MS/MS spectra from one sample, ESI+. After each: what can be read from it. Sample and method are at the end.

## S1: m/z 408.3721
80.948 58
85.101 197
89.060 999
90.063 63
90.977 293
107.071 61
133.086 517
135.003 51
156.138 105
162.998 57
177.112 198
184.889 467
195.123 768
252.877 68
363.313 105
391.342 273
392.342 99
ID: Tentatively 2-[2-[2-(2-tetradecoxyethoxy)ethoxy]ethoxy]ethanol, CCCCCCCCCCCCCCOCCOCCOCCOCCO or a related isomer (C22H46O5, [M+NH4]+). Estimated probability 0.51. Elutes at 165 s.
Peak assignments: 85.101: C6H13+ | 107.071: C4H11O3+ | 156.138: C9H18NO+ | 195.123: C8H19O5+ | 363.313: C20H43O5+ loss of C2H7N | 391.342: C22H47O5+ loss of NH3
Chance of each structure for C22H46O5 [M+NH4]+: 2-[2-[2-(2-tetradecoxyethoxy)ethoxy]ethoxy]ethanol, CCCCCCCCCCCCCCOCCOCCOCCOCCO (29%) | CCCCCCCCCCC(C)CCOCCOCCOCCOCCO (in silico) (3%) | none of these (68%)

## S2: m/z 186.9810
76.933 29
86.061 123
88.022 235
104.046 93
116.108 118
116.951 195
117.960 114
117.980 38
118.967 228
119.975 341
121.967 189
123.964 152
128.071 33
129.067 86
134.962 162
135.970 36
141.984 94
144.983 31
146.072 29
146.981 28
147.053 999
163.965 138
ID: Reads as inorganic or metal-containing ion. This scan alone may not settle the call. Estimated probability 0.78. Elutes at 161 s.

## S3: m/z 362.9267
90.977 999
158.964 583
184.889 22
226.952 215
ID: Reads as inorganic or metal-containing ion. Estimated probability 0.80. Elutes at 167 s.

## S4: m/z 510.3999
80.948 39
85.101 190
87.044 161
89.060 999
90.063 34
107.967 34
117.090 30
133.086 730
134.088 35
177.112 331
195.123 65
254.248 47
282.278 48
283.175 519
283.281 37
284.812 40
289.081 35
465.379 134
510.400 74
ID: Likely formula C26H52O8 ([M+NH4]+, ion C26H56NO8+). Estimated probability 0.74. Elutes at 162 s.
Peak assignments: 85.101: C6H13+ | 87.044: C4H7O2+ | 89.060: C4H9O2+ | 133.086: C6H13O3+ | 177.112: C8H17O4+ | 195.123: C8H19O5+ | 254.248: C16H32NO+ | 283.175: C12H27O7+ | 465.379: C25H53O7+ loss of CH3NO | 510.400: precursor

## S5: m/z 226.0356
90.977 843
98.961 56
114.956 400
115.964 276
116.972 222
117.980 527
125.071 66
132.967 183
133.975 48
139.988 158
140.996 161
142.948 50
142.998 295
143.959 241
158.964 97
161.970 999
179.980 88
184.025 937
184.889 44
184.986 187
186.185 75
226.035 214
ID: Reads as inorganic or metal-containing ion. Estimated probability 0.80. Elutes at 163 s.

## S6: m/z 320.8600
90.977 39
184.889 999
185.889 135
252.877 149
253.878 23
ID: Reads as inorganic or metal-containing ion. Estimated probability 0.80. Elutes at 167 s.

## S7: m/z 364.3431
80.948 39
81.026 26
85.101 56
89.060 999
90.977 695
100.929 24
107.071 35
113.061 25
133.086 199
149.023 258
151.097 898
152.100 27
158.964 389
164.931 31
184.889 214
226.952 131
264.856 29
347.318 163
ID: Best ion formula, uncertain: C20H46NO4+. Estimated probability 0.61. Elutes at 165 s.
Peak assignments: 85.101: C6H13+ | 151.097: C6H15O4+ | 347.318: C20H43O4+ loss of NH3
Chance of each structure for C20H42O4 [M+NH4]+: 2-[2-(2-tetradecoxyethoxy)ethoxy]ethanol, CCCCCCCCCCCCCCOCCOCCOCCO (24%) | none of these (76%)

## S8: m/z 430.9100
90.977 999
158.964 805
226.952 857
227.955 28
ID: Reads as inorganic or metal-containing ion. Estimated probability 0.80. Elutes at 167 s.

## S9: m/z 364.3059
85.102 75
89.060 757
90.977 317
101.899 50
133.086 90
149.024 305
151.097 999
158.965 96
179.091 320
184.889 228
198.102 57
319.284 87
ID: Tentatively 2-[2-(2-dodecoxyethoxy)ethoxy]ethyl formate, CCCCCCCCCCCCOCCOCCOCCOC=O or a related isomer (C19H38O5, [M+NH4]+). Estimated probability 0.52. Elutes at 162 s.
Peak assignments: 85.102: C6H13+ | 151.097: C6H15O4+ | 179.091: C7H15O5+ loss of C12H27N | 319.284: C18H39O4+ loss of CH3NO
Chance of each structure for C19H38O5 [M+NH4]+: 2-[2-(2-dodecoxyethoxy)ethoxy]ethyl formate, CCCCCCCCCCCCOCCOCCOCCOC=O (32%) | none of these (68%)

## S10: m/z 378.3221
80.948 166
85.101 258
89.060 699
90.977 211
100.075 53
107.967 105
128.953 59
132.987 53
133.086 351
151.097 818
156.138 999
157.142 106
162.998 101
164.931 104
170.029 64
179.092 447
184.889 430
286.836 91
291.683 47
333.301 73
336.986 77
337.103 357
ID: Best ion formula, uncertain: C20H44NO5+. Estimated probability 0.68. Elutes at 164 s.
Peak assignments: 85.101: C6H13+ | 151.097: C6H15O4+ | 156.138: C9H18NO+ | 179.092: C7H15O5+ loss of C13H29N | 333.301: C19H41O4+ loss of CH3NO

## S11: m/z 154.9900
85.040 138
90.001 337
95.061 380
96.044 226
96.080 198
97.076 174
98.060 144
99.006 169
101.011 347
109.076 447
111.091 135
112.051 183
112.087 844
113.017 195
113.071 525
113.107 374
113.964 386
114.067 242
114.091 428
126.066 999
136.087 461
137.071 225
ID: Reads as iron adduct ion (FeC4H7N2O+). This scan alone may not settle the call. Estimated probability 0.94. Elutes at 165 s.

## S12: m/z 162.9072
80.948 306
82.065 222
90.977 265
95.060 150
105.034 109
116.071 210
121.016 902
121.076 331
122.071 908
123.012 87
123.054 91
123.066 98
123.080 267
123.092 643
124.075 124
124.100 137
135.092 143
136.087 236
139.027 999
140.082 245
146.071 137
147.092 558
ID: Formula: undetermined. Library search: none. Elutes at 166 s.

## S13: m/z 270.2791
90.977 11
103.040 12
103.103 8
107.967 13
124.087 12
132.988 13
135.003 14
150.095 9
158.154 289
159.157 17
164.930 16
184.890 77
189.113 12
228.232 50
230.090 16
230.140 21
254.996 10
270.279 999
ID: Likely formula C17H35NO ([M+H]+, ion C17H36NO+). Estimated probability 0.72. Elutes at 161 s.
Peak assignments: 158.154: C9H20NO+ loss of C8H16 | 228.232: C14H30NO+ loss of C3H6 | 270.279: precursor
Chance of each structure for C17H35NO [M+H]+: Capsi-amide, CC(=O)NCCCCCCCCCCCCC(C)C (7%) | N-(propan-2-yl)tetradecanamide, CCCCCCCCCCCCCC(=O)NC(C)C (5%) | N-octylnonanamide, CCCCCCCCNC(=O)CCCCCCCC (4%) | none of these (84%)

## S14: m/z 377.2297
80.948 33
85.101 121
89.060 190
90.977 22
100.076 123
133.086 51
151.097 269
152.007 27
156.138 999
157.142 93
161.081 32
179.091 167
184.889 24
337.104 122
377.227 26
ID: Formula: undetermined. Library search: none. Elutes at 163 s.

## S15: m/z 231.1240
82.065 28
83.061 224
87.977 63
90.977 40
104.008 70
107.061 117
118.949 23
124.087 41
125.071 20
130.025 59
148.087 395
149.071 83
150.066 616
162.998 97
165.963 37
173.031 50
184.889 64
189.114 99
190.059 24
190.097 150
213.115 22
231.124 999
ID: Likely formula C12H14N4O ([M+H]+, ion C12H15N4O+). This scan alone may not settle the call. Estimated probability 0.85. Elutes at 162 s.
Peak assignments: 82.065: C5H8N+ loss of C7H7N3O | 83.061: C4H7N2+ loss of C8H8N2O | 107.061: C6H7N2+ loss of C6H8N2O | 124.087: C6H10N3+ loss of C6H5NO | 148.087: C8H10N3+ loss of C4H5NO | 149.071: C8H9N2O+ loss of C4H6N2 | 150.066: C7H8N3O+ loss of C5H7N | 189.114: C10H13N4+ loss of C2H2O | 190.097: C10H12N3O+ loss of C2H3N | 231.124: precursor

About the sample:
Mass spectrometer: Q Exactive
Run type: blank
Dataset: ONR RatStudy
